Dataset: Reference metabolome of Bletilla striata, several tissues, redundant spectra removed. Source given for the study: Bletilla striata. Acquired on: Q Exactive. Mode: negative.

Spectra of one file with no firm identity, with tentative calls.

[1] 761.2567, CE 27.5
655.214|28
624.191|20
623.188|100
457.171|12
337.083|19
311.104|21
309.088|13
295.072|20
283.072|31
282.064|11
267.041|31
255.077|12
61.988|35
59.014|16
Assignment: By mass alone: 59.014 C2H3O2-.

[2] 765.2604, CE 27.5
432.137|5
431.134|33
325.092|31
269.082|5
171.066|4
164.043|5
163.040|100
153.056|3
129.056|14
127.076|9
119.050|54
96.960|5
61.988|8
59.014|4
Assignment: Main product ions: 163.040 C9H7O3-, 119.050 C8H7O-. Likely formula C36H46O18 ([M-H]-, ion C36H45O18-). (p = 0.78)

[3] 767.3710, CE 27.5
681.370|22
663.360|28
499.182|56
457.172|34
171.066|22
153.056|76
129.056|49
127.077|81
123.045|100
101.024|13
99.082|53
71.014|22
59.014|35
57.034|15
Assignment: Fragments: 153.056 C8H9O3-, 129.056 C6H9O3-, 127.077 C7H11O2-, 123.045 C7H7O2-, 99.082 C6H11O-, 59.014 C2H3O2-. Ion formula probably C35H59O18-. (p = 0.63)

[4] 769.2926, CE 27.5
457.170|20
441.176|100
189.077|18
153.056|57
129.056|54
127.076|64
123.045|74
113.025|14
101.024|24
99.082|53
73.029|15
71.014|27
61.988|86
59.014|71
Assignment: Fragments: 153.056 C8H9O3-, 127.076 C7H11O2-, 123.045 C7H7O2-, 59.014 C2H3O2-. Ion formula probably C36H49O18-. (p = 0.88)

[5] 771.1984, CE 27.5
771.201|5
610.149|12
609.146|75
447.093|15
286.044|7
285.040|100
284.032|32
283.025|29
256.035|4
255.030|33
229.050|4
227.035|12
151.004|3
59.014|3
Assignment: Precursor loses C6H10O5 to 609.146, C12H20O10 to 447.093. Composition C33H39O21-; not identified further.

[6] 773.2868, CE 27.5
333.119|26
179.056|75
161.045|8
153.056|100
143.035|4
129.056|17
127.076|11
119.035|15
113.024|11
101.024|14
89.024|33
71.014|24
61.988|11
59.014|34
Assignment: Fragment formulas: 179.056 C6H11O6-, 153.056 C8H9O3-, 129.056 C6H9O3-, 89.024 C3H5O3-, 71.014 C3H3O2-, 59.014 C2H3O2-. Ion formula probably C35H49O19-. (p = 0.70)

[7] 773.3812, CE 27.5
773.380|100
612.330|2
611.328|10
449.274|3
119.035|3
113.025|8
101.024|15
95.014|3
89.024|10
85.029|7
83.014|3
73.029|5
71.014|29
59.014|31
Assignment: By mass alone: 101.024 C4H5O3-, 71.014 C3H3O2-, 59.014 C2H3O2-.

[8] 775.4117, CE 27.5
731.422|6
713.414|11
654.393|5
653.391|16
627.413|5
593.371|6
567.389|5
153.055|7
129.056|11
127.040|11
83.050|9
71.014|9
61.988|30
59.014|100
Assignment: Peaks explained: 713.414 C37H61O13-, 653.391 C35H57O11-, 129.056 C6H9O3-, 127.040 C6H7O3-, 71.014 C3H3O2-, 59.014 C2H3O2-. Ion formula probably C38H63O16-. (p = 0.74)

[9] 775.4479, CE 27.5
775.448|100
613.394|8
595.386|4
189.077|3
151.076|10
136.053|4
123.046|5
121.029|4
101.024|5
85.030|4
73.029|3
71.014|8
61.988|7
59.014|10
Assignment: Precursor loses C6H12O6 to 595.386. Peaks explained: 151.076 C9H11O2-, 59.014 C2H3O2-. Ion formula probably C39H67O15-. (p = 0.78)

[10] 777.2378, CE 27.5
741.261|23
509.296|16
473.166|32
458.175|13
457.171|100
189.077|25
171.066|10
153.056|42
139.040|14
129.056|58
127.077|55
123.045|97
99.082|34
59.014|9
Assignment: Peaks explained: 129.056 C6H9O3-, 127.077 C7H11O2-, 123.045 C7H7O2-. Ion formula probably C34H46ClO18-. (p = 0.57).
Chance of each structure for C34H46O18 [M+Cl]-: Loroglossin, CC(C)CC(O)(C(=O)OCc1ccc(OC2OC(CO)C(O)C(O)C2O)cc1)C(O)C(=O)OCc1ccc(OC2OC(CO)C(O)C(O)C2O)cc1, p=0.21; CCC(C)C(O)(C(=O)OCc1ccc(OC2OC(CO)C(O)C(O)C2O)cc1)C(O)C(=O)OCc1ccc(OC2OC(CO)C(O)C(O)C2O)cc1, p=0.04; none of these, p=0.75

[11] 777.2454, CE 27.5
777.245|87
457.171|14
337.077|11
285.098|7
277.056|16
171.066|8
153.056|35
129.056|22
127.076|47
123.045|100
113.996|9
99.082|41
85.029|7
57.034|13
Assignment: Fragments: 153.056 C8H9O3-, 127.076 C7H11O2-, 123.045 C7H7O2-, 99.082 C6H11O-. Ion formula probably C33H45O21-. (p = 0.83)

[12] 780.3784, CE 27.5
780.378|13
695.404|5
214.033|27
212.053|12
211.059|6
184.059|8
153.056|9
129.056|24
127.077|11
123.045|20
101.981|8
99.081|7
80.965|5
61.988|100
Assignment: By mass alone: 129.056 C6H9O3-, 127.077 C7H11O2-, 123.045 C7H7O2-.

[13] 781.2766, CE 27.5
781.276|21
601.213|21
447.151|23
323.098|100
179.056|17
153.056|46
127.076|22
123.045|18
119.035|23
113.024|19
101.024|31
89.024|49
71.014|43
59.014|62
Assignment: Precursor loses C6H12O6 to 601.213. Peaks explained: 89.024 C3H5O3-, 59.014 C2H3O2-. Likely formula C33H50O21 ([M-H]-, ion C33H49O21-). (p = 1.00)

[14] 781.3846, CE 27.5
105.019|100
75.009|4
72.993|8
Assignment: By mass alone: 105.019 C3H5O4-, 72.993 C2HO3-.

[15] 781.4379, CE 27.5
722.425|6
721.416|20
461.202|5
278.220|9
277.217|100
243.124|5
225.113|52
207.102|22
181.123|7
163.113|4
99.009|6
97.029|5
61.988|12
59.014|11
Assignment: Peaks explained: 225.113 C12H17O4-, 181.123 C11H17O2-, 99.009 C4H3O3-, 59.014 C2H3O2-. Ion formula probably C41H65O14-.

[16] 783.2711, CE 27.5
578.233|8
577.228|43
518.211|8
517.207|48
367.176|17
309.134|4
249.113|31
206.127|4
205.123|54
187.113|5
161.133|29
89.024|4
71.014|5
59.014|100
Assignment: Fragment formulas: 187.113 C13H15O-, 161.133 C12H17-, 71.014 C3H3O2-, 59.014 C2H3O2-. Likely formula C36H48O19 ([M-H]-, ion C36H47O19-).

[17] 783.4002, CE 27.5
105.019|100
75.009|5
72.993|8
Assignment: By mass alone: 105.019 C3H5O4-, 72.993 C2HO3-.

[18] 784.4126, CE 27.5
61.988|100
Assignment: Ion formula probably C39H62NO15-. (p = 0.82)

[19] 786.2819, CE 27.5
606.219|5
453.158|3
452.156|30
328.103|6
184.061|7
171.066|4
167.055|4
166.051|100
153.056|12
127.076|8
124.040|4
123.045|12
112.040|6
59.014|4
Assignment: By mass alone: 127.076 C7H11O2-, 123.045 C7H7O2-, 112.040 C5H6NO2-.

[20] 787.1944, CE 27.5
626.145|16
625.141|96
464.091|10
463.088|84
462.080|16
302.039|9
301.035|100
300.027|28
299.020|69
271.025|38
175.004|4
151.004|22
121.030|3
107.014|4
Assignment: Composition C33H39O22-; not identified further.

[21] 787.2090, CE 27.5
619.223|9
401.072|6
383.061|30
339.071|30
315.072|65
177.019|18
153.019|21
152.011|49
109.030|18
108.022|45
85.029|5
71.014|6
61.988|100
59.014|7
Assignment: By mass alone: 109.030 C6H5O2-, 71.014 C3H3O2-, 59.014 C2H3O2-.

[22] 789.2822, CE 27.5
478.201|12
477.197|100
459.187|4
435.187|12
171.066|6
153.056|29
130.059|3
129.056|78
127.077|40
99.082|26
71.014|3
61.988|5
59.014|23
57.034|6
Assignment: Fragment formulas: 129.056 C6H9O3-, 127.077 C7H11O2-. Ion formula probably C35H49O20-. (p = 0.83)

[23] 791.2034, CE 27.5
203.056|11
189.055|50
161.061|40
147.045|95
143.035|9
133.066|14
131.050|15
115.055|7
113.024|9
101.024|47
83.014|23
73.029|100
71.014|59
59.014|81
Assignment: Fragment formulas: 147.045 C9H7O2-, 73.029 C3H5O2-. Ion formula probably C36H39O20-. (p = 0.59)

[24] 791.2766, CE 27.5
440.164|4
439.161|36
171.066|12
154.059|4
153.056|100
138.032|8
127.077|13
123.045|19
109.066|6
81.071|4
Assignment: Main product ions: 153.056 C8H9O3-, 127.077 C7H11O2-, 123.045 C7H7O2-. Ion formula probably C38H47O18-. (p = 0.69)

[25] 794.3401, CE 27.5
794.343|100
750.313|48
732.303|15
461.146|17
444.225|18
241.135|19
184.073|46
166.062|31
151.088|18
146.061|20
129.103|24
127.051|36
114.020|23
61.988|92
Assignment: By mass alone: 129.103 C6H13N2O-, 127.051 C5H7N2O2-, 114.020 C4H4NO3-.

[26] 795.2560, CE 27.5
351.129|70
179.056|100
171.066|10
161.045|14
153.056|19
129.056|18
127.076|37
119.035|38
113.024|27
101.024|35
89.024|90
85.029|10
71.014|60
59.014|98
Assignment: By mass alone: 89.024 C3H5O3-, 71.014 C3H3O2-, 59.014 C2H3O2-. Possible markers: 89.024 (lactate).

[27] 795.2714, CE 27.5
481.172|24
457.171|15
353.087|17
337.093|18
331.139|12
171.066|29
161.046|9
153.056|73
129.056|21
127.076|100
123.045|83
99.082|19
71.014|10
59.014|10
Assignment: Main product ions: 127.076 C7H11O2-, 123.045 C7H7O2-. Ion formula probably C37H47O19-. (p = 0.65)

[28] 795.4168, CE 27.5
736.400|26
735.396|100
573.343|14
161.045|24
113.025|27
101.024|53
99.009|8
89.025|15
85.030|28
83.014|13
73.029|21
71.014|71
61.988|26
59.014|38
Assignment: Peaks explained: 101.024 C4H5O3-, 71.014 C3H3O2-, 59.014 C2H3O2-. Composition C41H63O15-; not identified further. Likely class: Steroids and steroid derivatives. (p = 0.99)

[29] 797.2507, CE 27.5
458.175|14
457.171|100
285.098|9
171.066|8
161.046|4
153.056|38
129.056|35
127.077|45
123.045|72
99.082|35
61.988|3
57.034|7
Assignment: Peaks explained: 127.077 C7H11O2-, 123.045 C7H7O2-. Likely formula C36H46O20 ([M-H]-, ion C36H45O20-). (p = 0.80)
